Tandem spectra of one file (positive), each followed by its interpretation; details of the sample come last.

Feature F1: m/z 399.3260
54.006 3
55.055 6 C4H7+
57.071 5 C4H9+
59.061 9
69.071 13 C5H9+
71.086 9 C5H11+
81.071 5 C6H9+
88.113 6
95.087 5 C7H11+
97.102 4 C7H13+
102.129 4
161.098 4 C11H13O+
184.186 4
213.128 6
227.145 5 C16H19O+
245.154 9
280.285 4
301.798 5
399.327 100 C27H43O2+ (precursor)
Annotation: Composition C27H43O2+; not identified further. A better scan would help confirm this. (p = 0.90). RT = 3.3 min Collision energy 40.
Structure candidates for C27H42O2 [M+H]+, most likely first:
CC(C)CCCC(C)C1CC=C2C3=C(CCC21C)C1(C)CCC(O)CC1CC3=O, p=11%
Cholest-4-ene-3,6-dione, (8x,9x,14x)-, CC(C)CCCC(C)C1CCC2C3CC(=O)C4=CC(=O)CCC4(C)C3CCC12C, p=4%
something else, p=85%

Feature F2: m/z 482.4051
57.071 13 C4H9+
60.082 11
69.071 7 C5H9+
85.029 57 C4H5O2+
88.113 12
89.060 97
133.086 58
177.113 22
214.764 7
283.175 100
301.789 15
Annotation: Likely formula C25H52O7 ([M+NH4]+, ion C25H56NO7+). Class: Organooxygen compounds. (p = 0.90). RT = 3.3 min Collision energy 40.
Structure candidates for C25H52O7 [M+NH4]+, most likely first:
CCCCCCCCCCCCCOCCOCCOCCOCCOCCOCCO, p=28%
CCCCCCCCCCCC(C)OCCOCCOCCOCCOCCOCCO (in silico), p=6%
something else, p=66%

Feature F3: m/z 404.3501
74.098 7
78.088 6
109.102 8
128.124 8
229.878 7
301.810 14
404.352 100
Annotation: Composition C24H47NNaO2+; not identified further. Another ion of the same compound would help confirm this. RT = 3.3 min Collision energy 40.

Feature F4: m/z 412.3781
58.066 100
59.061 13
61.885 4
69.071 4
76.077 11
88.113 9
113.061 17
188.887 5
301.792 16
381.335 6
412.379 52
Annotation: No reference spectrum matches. Candidate ion formulas, none certain: C25H50NO3+ (score 0.82, explains 61%). If right, neutral C25H49NO3, [M+H]+. Assuming C25H50NO3+: fragment formulas: 113.061 C6H9O2+, 88.113 C5H14N+, 76.077 C3H10NO+, 69.071 C5H9+, 58.066 C3H8N+. RT = 3.3 min Collision energy 40.

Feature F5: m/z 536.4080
55.055 5 C4H7+
56.050 2
57.034 4 C3H5O+
57.071 3 C4H9+
60.082 15 C3H10N+
62.061 7 C2H8NO+
67.055 3
69.071 4 C5H9+
71.074 12
83.086 4 C6H11+
86.097 73 C5H12N+
88.113 2
95.086 4 C7H11+
97.102 2
98.985 8 H4O4P+
102.128 3 C6H16N+
104.108 64 C5H14NO+
125.000 50 C2H6O4P+
181.027 12 C5H10O5P+
184.074 38 C5H15NO4P+
240.100 7
301.777 3
364.360 2
395.352 22
536.409 100 C28H59NO6P+ (precursor)
Annotation: Likely formula C28H58NO6P ([M+H]+, ion C28H59NO6P+). Class: Glycerophospholipids. (p = 0.88) The spectrum may be mixed. RT = 3.3 min Collision energy 40.
Structure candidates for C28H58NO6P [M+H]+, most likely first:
CCCCCCCCCCCCCCCCCCOCC(CP(=O)([O-])OCC[N+](C)(C)C)OC(C)=O, p=6%
CCCCCCCCCCCCC=CCCCCCOCC(COP(=O)([O-])OCC[N+](C)(C)C)OC, p=5%
something else, p=89%

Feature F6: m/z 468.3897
57.071 18 C4H9+
89.061 100
102.128 19
133.086 45
169.799 14
283.175 75
301.781 33
343.778 13
Annotation: Tentative composition C24H54NO7+. A better scan would help confirm this. (p = 0.78). RT = 3.3 min Collision energy 40.
Structure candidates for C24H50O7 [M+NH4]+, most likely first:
Hexaethylene glycol monododecyl ether, CCCCCCCCCCCCOCCOCCOCCOCCOCCOCCO, p=27%
something else, p=73%

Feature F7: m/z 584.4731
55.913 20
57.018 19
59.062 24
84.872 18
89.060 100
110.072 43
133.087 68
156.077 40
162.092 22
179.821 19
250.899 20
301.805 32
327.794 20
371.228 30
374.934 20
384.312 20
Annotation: Tentative composition C30H66NO9+. RT = 3.3 min Collision energy 40.

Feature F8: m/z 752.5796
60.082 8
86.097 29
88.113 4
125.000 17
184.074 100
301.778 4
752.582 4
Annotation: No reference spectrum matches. Candidate ion formulas, none certain: C40H83NO9P+ (score 0.80, explains 78%). If right, neutral C40H82NO9P, [M+H]+. Assuming C40H83NO9P+: fragments: 184.074 C5H15NO4P+, 125.000 C2H6O4P+, 86.097 C5H12N+, 60.082 C3H10N+. RT = 3.3 min Collision energy 40.

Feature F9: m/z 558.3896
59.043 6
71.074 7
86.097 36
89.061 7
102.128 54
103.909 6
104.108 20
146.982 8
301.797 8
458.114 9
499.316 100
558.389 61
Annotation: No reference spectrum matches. No confident formula. Small ions: 104.108 C5H14NO+, 102.128 C6H16N+, 86.097 C5H12N+. RT = 3.3 min Collision energy 40.

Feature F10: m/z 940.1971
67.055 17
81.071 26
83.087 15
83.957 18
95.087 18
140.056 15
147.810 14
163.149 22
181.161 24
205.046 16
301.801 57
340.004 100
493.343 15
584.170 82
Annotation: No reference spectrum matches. No confident formula. Small ions: 163.149 C12H19+, 83.087 C6H11+, 81.071 C6H9+, 67.055 C5H7+. RT = 3.3 min Collision energy 40.

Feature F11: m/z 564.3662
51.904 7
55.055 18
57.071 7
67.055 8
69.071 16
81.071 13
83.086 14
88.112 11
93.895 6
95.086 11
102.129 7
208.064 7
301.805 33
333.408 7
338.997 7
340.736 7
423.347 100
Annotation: Tentative composition C28H55NO8P+. Another ion of the same compound would help confirm this. RT = 3.3 min Collision energy 40.

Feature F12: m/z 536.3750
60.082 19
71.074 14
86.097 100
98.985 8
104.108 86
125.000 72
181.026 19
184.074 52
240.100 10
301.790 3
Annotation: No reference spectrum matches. No confident formula. Small ions: 104.108 C5H14NO+, 86.097 C5H12N+, 60.082 C3H10N+. The spectrum may be mixed. RT = 3.3 min Collision energy 40.

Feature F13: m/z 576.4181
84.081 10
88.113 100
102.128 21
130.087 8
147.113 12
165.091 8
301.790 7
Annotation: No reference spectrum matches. No confident formula. Small ions: 102.128 C6H16N+, 88.113 C5H14N+, 84.081 C5H10N+. RT = 3.3 min Collision energy 40.

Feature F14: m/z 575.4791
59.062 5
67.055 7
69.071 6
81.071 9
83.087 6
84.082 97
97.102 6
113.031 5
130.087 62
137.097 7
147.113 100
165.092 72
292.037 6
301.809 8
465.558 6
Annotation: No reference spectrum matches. No confident formula. Small ions: 137.097 C9H13O+, 130.087 C6H12NO2+, 97.102 C7H13+, 84.082 C5H10N+, 81.071 C6H9+, 69.071 C5H9+, 67.055 C5H7+. RT = 3.3 min Collision energy 40.

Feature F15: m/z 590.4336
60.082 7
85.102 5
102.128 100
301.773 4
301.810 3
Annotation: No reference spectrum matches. Candidate ion formulas, none certain: C35H61NO4P+ (score 0.29, explains 61%). Small ions: 102.128 C6H16N+, 85.102 C6H13+, 60.082 C3H10N+. RT = 3.3 min Collision energy 40.

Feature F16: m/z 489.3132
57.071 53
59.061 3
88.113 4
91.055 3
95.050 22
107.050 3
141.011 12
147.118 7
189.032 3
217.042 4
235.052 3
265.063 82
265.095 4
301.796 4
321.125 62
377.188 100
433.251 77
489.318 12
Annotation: Likely formula C29H45O4P ([M+H]+, ion C29H46O4P+). RT = 3.3 min Collision energy 40.

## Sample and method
Organism or sample type: Homo sapiens; Rickettsia parkeri
Instrument: Thermo Q Exactive HF hybrid Orbitrap
Material: A549 cells
Time: 4 days
Strain: A549
Treatment: Rickettsia parkeri infection
Data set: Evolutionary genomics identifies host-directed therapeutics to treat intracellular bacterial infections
